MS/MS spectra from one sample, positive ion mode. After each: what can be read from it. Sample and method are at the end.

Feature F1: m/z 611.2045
(609.311,80), (592.378,95), (466.135,119), (465.140,312) (C22H25O11+), (450.146,190)
(449.146,101), (432.128,83), (431.133,134) (C22H23O9+), (413.120,116) (C22H21O8+), (345.094,176) (C18H17O7+)
(304.087,256), (303.087,1000), (267.152,128), (203.034,80) (C11H7O4+), (196.036,101)
(147.065,199) (C6H11O4+), (129.055,101) (C6H9O3+), (121.064,80) (C8H9O+)
[M+H]+ of C28H34O15; a weak lead is Neohesperidin, COc1ccc(C2CC(=O)c3c(O)cc(OC4OC(CO)C(O)C(O)C4OC4OC(C)C(O)C(O)C4O)cc3O2)cc1O or something close to it. Observed at 2.7 min.

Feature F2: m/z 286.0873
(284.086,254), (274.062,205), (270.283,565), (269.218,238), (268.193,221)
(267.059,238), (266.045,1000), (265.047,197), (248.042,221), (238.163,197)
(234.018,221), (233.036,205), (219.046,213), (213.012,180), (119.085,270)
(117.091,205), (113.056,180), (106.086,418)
Ion formula probably C16H13FNO3+. A better scan would help confirm this. Some main peaks are unassigned, so the spectrum may be mixed. Observed at 4.8 min.

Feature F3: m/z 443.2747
(441.324,71), (430.055,68), (381.161,139), (373.198,65) (C15H34O8P+), (364.315,136)
(363.310,1000) (C20H43O5+), (363.156,83), (275.275,68), (257.244,97) (C16H33O2+), (257.173,94)
(199.127,74), (196.119,62), (195.123,407) (C8H19O5+), (177.115,91), (156.077,65)
(133.086,280) (C6H13O3+), (131.064,71), (107.067,71)
[M+H]+ of C20H43O8P; a weak lead is CCCCCCCCCCCCOCCOCCOCCOCCOP(=O)(O)O or something close to it. A better scan would help confirm this. Observed at 6.3 min.
Chance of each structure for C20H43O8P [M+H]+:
- CCCCCCCCCCCCOCCOCCOCCOCCOP(=O)(O)O 0.61
- other 0.39

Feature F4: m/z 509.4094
(509.406,644) (C27H57O8+ precursor), (507.320,105), (498.299,150), (328.209,412), (327.202,1000) (C14H31O8+)
(315.287,277) (C19H39O3+), (283.175,180) (C12H27O7+), (271.264,120) (C17H35O2+), (255.233,363) (C16H31O2+), (239.153,139)
(229.195,180) (C17H25+), (227.241,120), (221.142,180), (191.144,105) (C13H19O+), (177.112,581)
(135.081,198) (C9H11O+), (133.087,405), (107.085,202) (C8H11+)
C27H57O8+; most likely C27H56O8 as [M+H]+. No structure assigned. A better scan would help confirm this. Observed at 6.8 min.
Chance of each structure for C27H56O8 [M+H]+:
- CCCCCCCCCCCCCOCCOCCOCCOCCOCCOCCOCCO 0.20
- CC(C)CCCCCCCCCCOCCOCCOCCOCCOCCOCCOCCO 0.08
- other 0.72

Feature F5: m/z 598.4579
(598.451,577) (C30H64NO10+ precursor), (582.432,129), (581.430,172), (421.353,96) (C23H49O6+), (415.253,134) (C18H39O10+)
(341.170,66), (309.278,182) (C20H37O2+), (309.183,58) (C21H25O2+), (273.175,63), (265.166,84)
(257.234,71), (256.235,263), (255.232,1000) (C16H31O2+), (241.816,66), (193.107,63) (C8H17O5+)
(177.114,71), (133.085,89) (C6H13O3+), (95.085,58) (C7H11+)
[M+NH4]+ of C30H60O10; a weak lead is CCCCCCCCCCCCCC(=O)OCCOCCOCCOCCOCCOCCOCCOCCO or something close to it. A better scan would help confirm this. Observed at 7.0 min.
Chance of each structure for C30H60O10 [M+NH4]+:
- CCCCCCCCCCCCCC(=O)OCCOCCOCCOCCOCCOCCOCCOCCO 0.51
- other 0.49

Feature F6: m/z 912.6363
(912.626,960) (C48H92NNaO11P+ precursor), (910.743,60), (909.549,63), (897.605,66), (896.603,176) (C47H88NNaO11P+)
(895.588,115), (746.941,66), (497.159,60), (437.300,58), (340.385,58)
(314.029,58), (311.283,94), (310.283,223), (309.279,1000) (C20H37O2+), (215.089,58)
(174.171,68), (133.100,58) (C10H13+), (117.092,71) (C6H13O2+)
Ion formula probably C48H92NNaO11P+. This ion alone may not settle the call. Observed at 7.5 min.

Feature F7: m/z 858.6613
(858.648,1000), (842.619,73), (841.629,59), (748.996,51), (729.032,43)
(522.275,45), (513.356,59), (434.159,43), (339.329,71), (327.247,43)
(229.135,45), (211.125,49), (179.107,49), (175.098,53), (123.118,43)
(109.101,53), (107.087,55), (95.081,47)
Ion formula probably C48H93NO9P+. Observed at 7.9 min.

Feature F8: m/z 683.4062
(680.528,52), (605.448,100), (604.448,275), (603.445,1000) (C31H64NaO9+), (599.501,72)
(582.474,44), (483.370,44) (C28H51O6+), (462.892,34), (367.263,38), (337.099,47)
(273.168,38), (267.058,36), (256.291,36), (189.106,34), (150.025,34)
(135.119,36), (133.082,43), (107.083,36)
Ion formula probably C31H64NaO12S+. A better scan would help confirm this. Observed at 8.2 min.
Chance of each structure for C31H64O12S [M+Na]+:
- CCCCCCCCCCCCCCCOCCOCCOCCOCCOCCOCCOCCOCCOS(=O)(=O)O (in silico) 0.12
- other 0.88

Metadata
Sample origin: Homo sapiens
Mass spectrometer: maXis
Run details: material: skin swab
Dataset: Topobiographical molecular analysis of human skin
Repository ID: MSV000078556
